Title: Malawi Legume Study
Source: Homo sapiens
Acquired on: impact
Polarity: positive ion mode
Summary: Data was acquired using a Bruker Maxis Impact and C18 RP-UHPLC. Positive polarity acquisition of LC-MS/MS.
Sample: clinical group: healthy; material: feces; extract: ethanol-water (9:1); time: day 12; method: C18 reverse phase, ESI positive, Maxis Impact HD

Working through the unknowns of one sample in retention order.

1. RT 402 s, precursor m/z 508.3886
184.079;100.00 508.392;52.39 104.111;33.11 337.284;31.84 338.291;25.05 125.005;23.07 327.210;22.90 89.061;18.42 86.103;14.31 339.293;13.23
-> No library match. No formula scored well. Small ions: 89.061 C4H9O2+.

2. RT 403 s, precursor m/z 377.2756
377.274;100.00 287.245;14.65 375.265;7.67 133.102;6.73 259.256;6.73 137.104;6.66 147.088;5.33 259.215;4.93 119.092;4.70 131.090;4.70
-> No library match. No formula scored well. Small ions: 133.102 C10H13+.

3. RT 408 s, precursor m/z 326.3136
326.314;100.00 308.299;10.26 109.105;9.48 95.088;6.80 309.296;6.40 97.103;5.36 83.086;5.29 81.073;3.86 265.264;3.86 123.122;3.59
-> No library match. No formula scored well. Small ions: 97.103 C7H13+, 83.086 C6H11+.

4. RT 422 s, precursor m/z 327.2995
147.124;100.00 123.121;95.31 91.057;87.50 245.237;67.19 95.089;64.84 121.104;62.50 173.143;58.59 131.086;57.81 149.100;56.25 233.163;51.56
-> Tentative composition C19H39N2O2+. The call may need more than this one scan. Much of the strong signal is not assigned to this ion.

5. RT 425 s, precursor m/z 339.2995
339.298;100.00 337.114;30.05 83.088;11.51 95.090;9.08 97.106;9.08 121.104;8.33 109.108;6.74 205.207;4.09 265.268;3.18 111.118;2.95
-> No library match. No formula scored well. Small ions: 111.118 C8H15+.

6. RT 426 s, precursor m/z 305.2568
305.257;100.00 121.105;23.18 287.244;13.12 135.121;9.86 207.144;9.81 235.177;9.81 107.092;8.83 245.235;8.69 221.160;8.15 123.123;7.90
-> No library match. No formula scored well. Precursor loses C2H4O2 to 245.235.

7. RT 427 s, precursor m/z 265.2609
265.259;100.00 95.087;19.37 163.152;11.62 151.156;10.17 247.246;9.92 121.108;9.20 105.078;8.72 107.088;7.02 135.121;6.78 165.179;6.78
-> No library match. No formula scored well.

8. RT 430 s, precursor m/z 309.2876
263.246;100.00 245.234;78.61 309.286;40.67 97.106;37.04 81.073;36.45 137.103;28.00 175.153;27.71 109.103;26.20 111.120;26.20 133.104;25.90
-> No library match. No formula scored well. Precursor loses C2H6O to 263.246.

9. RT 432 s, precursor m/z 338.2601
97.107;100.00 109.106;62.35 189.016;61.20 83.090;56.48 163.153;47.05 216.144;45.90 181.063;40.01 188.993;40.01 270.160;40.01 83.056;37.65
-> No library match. No formula scored well.

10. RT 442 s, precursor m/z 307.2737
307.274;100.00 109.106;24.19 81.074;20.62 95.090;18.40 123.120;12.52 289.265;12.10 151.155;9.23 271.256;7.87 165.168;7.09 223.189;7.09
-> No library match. No formula scored well.

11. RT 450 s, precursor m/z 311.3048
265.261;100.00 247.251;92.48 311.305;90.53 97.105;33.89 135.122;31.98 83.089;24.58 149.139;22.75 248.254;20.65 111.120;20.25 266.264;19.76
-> Tentative composition C19H39N2O+. This scan alone may not settle the call. Much of the strong signal is not assigned to this ion.

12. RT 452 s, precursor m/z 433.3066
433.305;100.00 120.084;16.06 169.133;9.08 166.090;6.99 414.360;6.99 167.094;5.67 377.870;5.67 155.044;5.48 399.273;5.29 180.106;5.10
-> The ion is C28H42NaO2+. Another ion of the same compound would help confirm this.

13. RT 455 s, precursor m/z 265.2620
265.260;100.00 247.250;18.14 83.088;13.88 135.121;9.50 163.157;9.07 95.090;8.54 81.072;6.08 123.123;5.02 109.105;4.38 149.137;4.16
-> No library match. No formula scored well. Precursor loses H2O to 247.250.

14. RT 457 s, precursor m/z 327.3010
299.270;100.00(C17H35N2O2+) 300.276;24.56 281.259;17.83(C17H33N2O+) 141.135;13.46 263.254;11.85 253.265;11.60(C16H33N2+) 139.151;10.47 83.090;9.72 327.303;8.36(C19H39N2O2+ (precursor)) 97.104;7.73
-> Tentative composition C19H39N2O2+.

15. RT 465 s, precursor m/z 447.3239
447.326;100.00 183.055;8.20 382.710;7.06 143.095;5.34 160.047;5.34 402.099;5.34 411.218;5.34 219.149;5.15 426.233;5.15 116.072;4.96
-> Tentative composition C26H48KO3+. Another ion of the same compound would help confirm this.

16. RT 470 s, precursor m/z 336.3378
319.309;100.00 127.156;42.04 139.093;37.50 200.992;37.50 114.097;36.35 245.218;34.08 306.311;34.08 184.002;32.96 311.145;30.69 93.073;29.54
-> Tentative composition C21H42N3+. Much of the strong signal is not assigned to this ion.

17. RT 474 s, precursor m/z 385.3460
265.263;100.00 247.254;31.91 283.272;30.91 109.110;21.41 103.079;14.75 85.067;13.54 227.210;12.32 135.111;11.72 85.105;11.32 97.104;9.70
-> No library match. No formula scored well.

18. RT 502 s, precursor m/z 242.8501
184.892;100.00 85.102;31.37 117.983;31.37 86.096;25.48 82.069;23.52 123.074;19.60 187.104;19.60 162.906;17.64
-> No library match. No formula scored well.
